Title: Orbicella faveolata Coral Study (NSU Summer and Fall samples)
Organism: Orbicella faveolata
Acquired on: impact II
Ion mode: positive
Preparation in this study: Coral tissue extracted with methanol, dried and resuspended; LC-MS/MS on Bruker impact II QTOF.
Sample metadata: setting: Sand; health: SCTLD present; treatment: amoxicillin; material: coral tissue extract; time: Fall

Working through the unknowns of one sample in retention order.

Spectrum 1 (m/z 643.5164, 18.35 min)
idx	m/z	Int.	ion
1	518.4920	100	C34H64NO2+ (loss of C2H8NO3P)
2	262.2527	70	C18H32N+
3	500.4823	33	C34H62NO+ (loss of C2H10NO4P)
4	280.2639	32	C18H34NO+
5	643.5157	25	C36H72N2O5P+ precursor
6	95.0855	13	C7H11+
7	81.0700	11	C6H9+
8	119.0852	7	C9H11+
9	97.1012	7	C7H13+
10	109.1012	6	C8H13+
What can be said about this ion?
Likely formula C36H71N2O5P ([M+H]+, ion C36H72N2O5P+).
Possible structures for C36H71N2O5P [M+H]+ (probability): CCCCCCCCCC=CCCC=CC(O)C(COP(=O)(O)CCN)NC(=O)CCCCCCCCCCCCCCC, p=0.57; not listed, p=0.43

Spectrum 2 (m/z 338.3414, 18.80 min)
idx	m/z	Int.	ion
1	338.3412	100	C22H44NO+ precursor
2	321.3145	20	C22H41O+ (loss of NH3)
3	83.0856	14	C6H11+
4	97.1011	12	C7H13+
5	95.0855	8	C7H11+
6	303.3040	8	C22H39+ (loss of H2O + NH3)
7	69.0700	7	C5H9+
8	100.0756	6	C5H10NO+
9	81.0700	6	C6H9+
10	114.0913	6	C6H12NO+
What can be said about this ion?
Likely formula C22H43NO ([M+H]+, ion C22H44NO+). Likely class: Fatty Acyls.

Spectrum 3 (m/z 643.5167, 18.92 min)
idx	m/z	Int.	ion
1	262.2527	100	C18H32N+
2	518.4927	51	C34H64NO2+ (loss of C2H8NO3P)
3	280.2632	44	C18H34NO+
4	500.4829	30	C34H62NO+ (loss of C2H10NO4P)
5	95.0854	19	C7H11+
6	81.0697	16	C6H9+
7	97.1012	15	C7H13+
8	109.1010	12	C8H13+
9	643.5178	12	C36H72N2O5P+ precursor
10	83.0856	11	C6H11+
What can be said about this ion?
Likely formula C36H71N2O5P ([M+H]+, ion C36H72N2O5P+).
Possible structures for C36H71N2O5P [M+H]+ (probability): CCCCCCCCCC=CCCC=CC(O)C(COP(=O)(O)CCN)NC(=O)CCCCCCCCCCCCCCC, p=0.57; not listed, p=0.43

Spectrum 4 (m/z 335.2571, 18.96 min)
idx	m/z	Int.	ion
1	321.3151	100
2	83.0856	55	C6H11+
3	97.1013	54	C7H13+
4	95.0858	39	C7H11+
5	81.0700	26	C6H9+
6	69.0703	25	C5H9+
7	109.1015	24	C8H13+
8	135.1166	23	C10H15+
9	114.0913	22
10	149.1326	16	C11H17+ (loss of C10H18O3)
What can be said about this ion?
Composition C21H35O3+; not identified further. This scan alone may not settle the call.
Possible structures for C21H34O3 [M+H]+ (probability): 3-[(Z)-hexadec-7-enyl]-4-methylfuran-2,5-dione, CCCCCCCCC=CCCCCCCC1=C(C)C(=O)OC1=O, p=0.06; CCCC(C)CC(C)CC(C)C=C(C)c1oc(=O)c(C)c(O)c1C, p=0.05; not listed, p=0.89

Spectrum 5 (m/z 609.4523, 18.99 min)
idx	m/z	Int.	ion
1	609.4500	100	C39H61O5+ precursor
2	335.2578	38	C21H35O3+
3	95.0861	16	C7H11+
4	121.1006	15	C9H13+
5	159.1168	14	C12H15+
6	131.0863	12	C10H11+
7	173.1330	11	C13H17+
8	81.0700	11	C6H9+
9	257.1898	11	C18H25O+
10	107.0862	10	C8H11+
What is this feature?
Likely formula C39H60O5 ([M+H]+, ion C39H61O5+). Likely class: Glycerolipids.

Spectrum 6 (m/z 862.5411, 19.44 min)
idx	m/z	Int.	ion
1	305.2115	100	C19H29O3+
2	862.5426	53	C44H81NO13P+ precursor
3	184.0737	25	C5H15NO4P+
4	137.0603	16	C8H9O2+
5	277.2163	16	C18H29O2+
6	677.5333	15	C41H73O7+ (loss of C3H8NO6P)
7	645.5107	13	C40H69O6+
8	830.5159	11	C43H77NO12P+ (loss of CH4O)
9	392.2443	5	C22H34NO5+
10	341.3051	5	C21H41O3+
Which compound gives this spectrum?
Best ion formula, uncertain: C44H81NO13P+.
Possible structures for C44H80NO13P [M+H]+ (probability): CCCCCCCCCCCCCCCCCC(=O)OCC(COP(=O)(O)OCC(N)C(=O)O)OC(=O)CCCCCCC1C(O)CC(=O)C1C=CC(O)CCCCC, p=0.07; CCCCCCCCCCCCCCCCCC(=O)OC(COC(=O)CCCCCCC1C(=O)CC(O)C1C=CC(O)CCCCC)COP(=O)(O)OCC(N)C(=O)O, p=0.05; not listed, p=0.88

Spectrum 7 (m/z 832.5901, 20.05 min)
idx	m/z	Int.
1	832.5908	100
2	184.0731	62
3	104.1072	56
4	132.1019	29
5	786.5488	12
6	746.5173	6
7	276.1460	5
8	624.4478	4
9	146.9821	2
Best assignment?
Neutral losses: C2H6O to 786.5488. Fragments with one fitting formula: 104.1072 C5H14NO+. Possible markers: 104.1072 (choline). No confident formula. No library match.

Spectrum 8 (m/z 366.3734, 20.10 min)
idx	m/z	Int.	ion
1	366.3729	100	C24H48NO+ precursor
2	349.3470	19	C24H45O+ (loss of NH3)
3	83.0862	17	C6H11+
4	97.1014	13	C7H13+
5	95.0859	11	C7H11+
6	109.1011	8	C8H13+
7	114.0916	8	C6H12NO+
8	135.1167	7	C10H15+
9	69.0702	7	C5H9+
10	157.1016	5
Annotation?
Likely formula C24H47NO ([M+H]+, ion C24H48NO+).
